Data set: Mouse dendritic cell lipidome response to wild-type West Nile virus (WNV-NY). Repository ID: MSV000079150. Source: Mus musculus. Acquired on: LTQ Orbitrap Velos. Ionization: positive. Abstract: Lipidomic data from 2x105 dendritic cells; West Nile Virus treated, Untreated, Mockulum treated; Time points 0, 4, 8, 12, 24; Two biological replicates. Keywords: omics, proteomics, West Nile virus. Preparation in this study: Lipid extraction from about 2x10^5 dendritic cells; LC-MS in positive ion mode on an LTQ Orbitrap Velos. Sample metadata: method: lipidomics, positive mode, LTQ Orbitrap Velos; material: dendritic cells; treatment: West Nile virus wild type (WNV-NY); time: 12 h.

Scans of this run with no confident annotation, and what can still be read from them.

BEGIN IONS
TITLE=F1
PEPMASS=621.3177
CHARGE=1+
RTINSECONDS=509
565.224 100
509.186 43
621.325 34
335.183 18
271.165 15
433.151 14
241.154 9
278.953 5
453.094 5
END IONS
The ion is C33H51O7P2+. A better scan would help confirm this.

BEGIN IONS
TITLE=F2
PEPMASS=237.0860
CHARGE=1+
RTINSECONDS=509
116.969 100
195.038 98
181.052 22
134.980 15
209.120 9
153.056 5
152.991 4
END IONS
Reads as calcium adduct ion (CaC8H21O3S+). (p = 0.93)

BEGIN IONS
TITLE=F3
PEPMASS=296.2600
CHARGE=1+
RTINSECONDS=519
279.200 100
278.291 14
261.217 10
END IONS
The ion is C18H34NO2+. A better scan would help confirm this. Much of the strong signal is not assigned to this ion.

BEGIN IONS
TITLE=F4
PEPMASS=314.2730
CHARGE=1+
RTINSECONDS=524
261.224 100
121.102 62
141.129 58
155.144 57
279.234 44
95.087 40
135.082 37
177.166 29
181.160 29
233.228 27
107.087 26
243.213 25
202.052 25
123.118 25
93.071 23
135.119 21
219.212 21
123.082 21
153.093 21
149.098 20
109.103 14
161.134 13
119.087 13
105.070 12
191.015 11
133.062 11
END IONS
Mass differences fit H2O + NH3 to 279.234. Small ions: 109.103 C8H13+. Candidate ion formulas, none certain: C18H36NO3+ 0.35.

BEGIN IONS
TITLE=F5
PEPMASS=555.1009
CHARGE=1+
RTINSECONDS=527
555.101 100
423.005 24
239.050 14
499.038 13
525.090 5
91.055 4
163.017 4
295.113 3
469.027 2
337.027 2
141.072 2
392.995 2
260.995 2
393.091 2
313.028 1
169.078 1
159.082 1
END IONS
Mass differences fit CH2O to 525.090, C4H8 to 499.038. Candidate ion formulas, none certain: C16H28O19P+ 0.09.

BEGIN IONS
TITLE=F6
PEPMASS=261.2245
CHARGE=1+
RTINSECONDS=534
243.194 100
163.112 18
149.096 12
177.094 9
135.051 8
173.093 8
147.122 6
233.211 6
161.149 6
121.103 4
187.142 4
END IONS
Best ion formula, uncertain: C18H29O+. A better scan would help confirm this. Much of the strong signal is not assigned to this ion.

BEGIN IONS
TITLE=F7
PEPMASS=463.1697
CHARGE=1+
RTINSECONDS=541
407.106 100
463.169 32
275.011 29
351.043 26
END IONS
Mass differences fit C4H8 to 407.106. Candidate ion formulas, none certain: C17H27N4O11+ 0.14.

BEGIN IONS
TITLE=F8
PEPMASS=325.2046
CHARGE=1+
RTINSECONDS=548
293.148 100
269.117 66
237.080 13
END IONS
Best ion formula, uncertain: C18H29O5+. A better scan would help confirm this. Much of the strong signal is not assigned to this ion.

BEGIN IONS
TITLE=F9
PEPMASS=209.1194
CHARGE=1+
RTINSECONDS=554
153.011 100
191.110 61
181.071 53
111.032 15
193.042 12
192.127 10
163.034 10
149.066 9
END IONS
Best ion formula, uncertain: C12H17O3+. May be an in-source fragment. Much of the strong signal is not assigned to this ion.

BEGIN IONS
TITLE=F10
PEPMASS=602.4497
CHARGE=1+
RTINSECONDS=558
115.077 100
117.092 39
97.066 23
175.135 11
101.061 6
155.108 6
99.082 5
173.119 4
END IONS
Ion C29H64NO11+, likely [M+NH4]+ of C29H60O11; structure open. (p = 0.71).
Peak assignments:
97.066 C6H9O+
99.082 C6H11O+
101.061 C5H9O2+
115.077 C6H11O2+
117.092 C6H13O2+
155.108 C9H15O2+
173.119 C9H17O3+
175.135 C9H19O3+
Possible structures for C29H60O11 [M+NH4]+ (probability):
CC(O)COC(C)COC(C)COC(C)COC(C)COC(C)COC(C)COC(C)COC(C)COCCO (in silico) 6%
CC(CO)OCC(C)OCC(C)OCC(C)OCC(C)OCC(C)OCC(C)OCC(C)OCC(C)OCCO (in silico) 5%
CCOCC(O)COC(C)COC(C)COC(C)COC(C)COC(C)COC(C)COC(C)COC(C)CO 4%
CC(O)COC(C)COC(C)COC(C)COC(C)COC(C)COC(C)COC(C)COC(C)COC(C)O (in silico) 3%
other 82%

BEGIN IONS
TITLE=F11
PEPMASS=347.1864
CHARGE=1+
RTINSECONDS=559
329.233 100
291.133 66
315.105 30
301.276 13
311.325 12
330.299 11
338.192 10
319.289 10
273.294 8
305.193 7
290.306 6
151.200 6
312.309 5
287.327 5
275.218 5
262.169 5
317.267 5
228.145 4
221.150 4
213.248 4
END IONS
Best ion formula, uncertain: C18H28NaO5+. Another ion of the same compound would help confirm this.

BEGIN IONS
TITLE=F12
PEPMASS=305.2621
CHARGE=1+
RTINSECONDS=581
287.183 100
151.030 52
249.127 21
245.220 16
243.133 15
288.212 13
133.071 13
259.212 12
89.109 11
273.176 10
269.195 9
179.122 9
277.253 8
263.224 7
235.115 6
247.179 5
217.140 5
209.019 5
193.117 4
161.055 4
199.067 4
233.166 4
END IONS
Best ion formula, uncertain: C19H33N2O+. A better scan would help confirm this. Much of the strong signal is not assigned to this ion.

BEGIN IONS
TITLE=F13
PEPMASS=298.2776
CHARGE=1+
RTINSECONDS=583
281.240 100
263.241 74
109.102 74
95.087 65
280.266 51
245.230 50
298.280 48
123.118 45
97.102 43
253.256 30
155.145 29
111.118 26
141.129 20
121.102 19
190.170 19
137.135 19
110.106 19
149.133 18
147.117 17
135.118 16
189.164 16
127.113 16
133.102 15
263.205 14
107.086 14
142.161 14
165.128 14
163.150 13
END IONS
Best ion formula, uncertain: C18H36NO2+. (p = 0.76).
Peak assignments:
95.087 C7H11+
97.102 C7H13+
107.086 C8H11+
109.102 C8H13+
111.118 C8H15+
121.102 C9H13+
123.118 C9H15+
127.113 C8H15O+
133.102 C10H13+
135.118 C10H15+
137.135 C10H17+
141.129 C9H17O+
142.161 C9H20N+
147.117 C11H15+
149.133 C11H17+
155.145 C10H19O+
163.150 C12H19+
245.230 C18H29+ (2 H2O + NH3 lost)
253.256 C17H33O+ (CH3NO lost)
263.241 C18H31O+ (H2O + NH3 lost)
280.266 C18H34NO+ (H2O lost)
298.280 precursor

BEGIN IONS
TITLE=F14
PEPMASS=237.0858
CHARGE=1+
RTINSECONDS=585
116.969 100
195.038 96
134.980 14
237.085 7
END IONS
Reads as calcium adduct ion (CaC8H21O3S+). (p = 0.93)

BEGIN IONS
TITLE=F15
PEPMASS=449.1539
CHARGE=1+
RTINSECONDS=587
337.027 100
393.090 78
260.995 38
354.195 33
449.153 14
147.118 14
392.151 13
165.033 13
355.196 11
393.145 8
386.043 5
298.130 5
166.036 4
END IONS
Best ion formula, uncertain: C19H31O8P2+. A better scan would help confirm this. (p = 0.69).
Peak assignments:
147.118 C11H15+
165.033 C5H10O4P+
260.995 C5H11O8P2+
337.027 C11H15O8P2+
393.090 C15H23O8P2+ (C4H8 lost)
449.153 precursor
Possible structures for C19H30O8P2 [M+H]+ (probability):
CC(C)(C)c1ccc(OP2(=O)OCC3(COP(=O)(O)OC3)CO2)c(C(C)(C)C)c1 32%
other 68%

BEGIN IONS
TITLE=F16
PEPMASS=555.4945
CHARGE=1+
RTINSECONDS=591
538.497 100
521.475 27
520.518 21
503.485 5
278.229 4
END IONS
A weak lead: FA 18:3 amide, C18H31NO, [2M+H]+. Another ion of the same compound would help confirm this. (p = 0.59)

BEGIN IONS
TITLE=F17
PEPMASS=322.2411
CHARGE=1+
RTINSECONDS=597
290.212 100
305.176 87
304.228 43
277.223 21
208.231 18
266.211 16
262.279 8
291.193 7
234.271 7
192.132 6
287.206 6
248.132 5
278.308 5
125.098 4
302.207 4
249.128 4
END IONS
Best ion formula, uncertain: C19H32NO3+. A better scan would help confirm this. (p = 0.82).
Peak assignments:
125.098 C8H13O+
287.206 C19H27O2+ (H2O + NH3 lost)
290.212 C18H28NO2+ (CH4O lost)
304.228 C19H30NO2+ (H2O lost)

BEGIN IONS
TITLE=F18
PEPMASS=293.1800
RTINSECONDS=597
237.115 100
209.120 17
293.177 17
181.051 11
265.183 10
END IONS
Best ion formula, uncertain: C17H25O4+. (p = 0.77).
Peak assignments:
181.051 C9H9O4+
209.120 C12H17O3+ (C5H8O lost)
237.115 C13H17O4+ (C4H8 lost)
265.183 C16H25O3+ (CO lost)
293.177 precursor

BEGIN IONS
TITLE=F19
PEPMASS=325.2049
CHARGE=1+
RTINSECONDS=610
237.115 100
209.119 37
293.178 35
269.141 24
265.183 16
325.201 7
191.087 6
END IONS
Ion C18H29O5+, likely [M+H]+ of C18H28O5; structure open. (p = 0.80).
Peak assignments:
209.119 C12H17O3+
237.115 C13H17O4+ (C5H12O lost)
265.183 C16H25O3+ (C2H4O2 lost)
269.141 C14H21O5+ (C4H8 lost)
293.178 C17H25O4+ (CH4O lost)
325.201 precursor
